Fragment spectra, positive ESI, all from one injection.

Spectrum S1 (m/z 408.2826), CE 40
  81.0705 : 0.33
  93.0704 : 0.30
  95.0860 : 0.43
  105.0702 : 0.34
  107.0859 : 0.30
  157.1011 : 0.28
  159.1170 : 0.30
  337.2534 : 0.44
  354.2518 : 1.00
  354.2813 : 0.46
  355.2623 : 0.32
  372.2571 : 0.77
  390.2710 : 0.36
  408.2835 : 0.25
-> Likely formula C24H38O5 ([M+H]+, ion C24H39O5+). Class: Steroids and steroid derivatives. What was isolated is the M+1 isotope of that ion. (p = 0.90) The spectrum may be mixed. Retention time: 271 s.

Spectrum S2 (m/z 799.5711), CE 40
  81.0705 : 0.11 (C6H9+)
  93.0703 : 0.08 (C7H9+)
  95.0860 : 0.10 (C7H11+)
  105.0702 : 0.12 (C8H9+)
  107.0858 : 0.11 (C8H11+)
  119.0858 : 0.12 (C9H11+)
  133.1015 : 0.10 (C10H13+)
  145.1015 : 0.12 (C11H13+)
  147.1166 : 0.10 (C11H15+)
  159.1170 : 0.16 (C12H15+)
  213.1637 : 0.09 (C16H21+)
  337.2535 : 0.09 (C24H33O+)
  355.2627 : 1.00
  373.2739 : 0.54 (C24H37O3+)
-> Composition C48H79O9+; not identified further. Another ion of the same compound would help confirm this. (p = 0.98). Retention time: 271 s.

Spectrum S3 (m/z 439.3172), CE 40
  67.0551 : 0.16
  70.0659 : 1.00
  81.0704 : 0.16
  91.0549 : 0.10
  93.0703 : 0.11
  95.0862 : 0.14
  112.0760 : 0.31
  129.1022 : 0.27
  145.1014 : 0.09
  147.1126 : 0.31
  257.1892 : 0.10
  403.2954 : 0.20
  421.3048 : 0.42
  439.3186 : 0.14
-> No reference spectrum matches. No formula scored well. Small ions: 147.1126 C6H15N2O2+, 145.1014 C11H13+, 112.0760 C6H10NO+, 95.0862 C7H11+, 93.0703 C7H9+, 91.0549 C7H7+, 81.0704 C6H9+, 70.0659 C4H8N+, 67.0551 C5H7+. Commonly read as 70.0659 (proline immonium), though other structures fit. Retention time: 273 s.

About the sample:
Species: Mus musculus
Acquired on: ABI Sciex 5600 TripleTOF
Run details: treatment: ovariectomy plus saline injection; material: Feces; chromatography: Reversed phase; ACQUITY UPLC BEH C18 (100 x 2.1mm,1.7um); sample source: feces
Project: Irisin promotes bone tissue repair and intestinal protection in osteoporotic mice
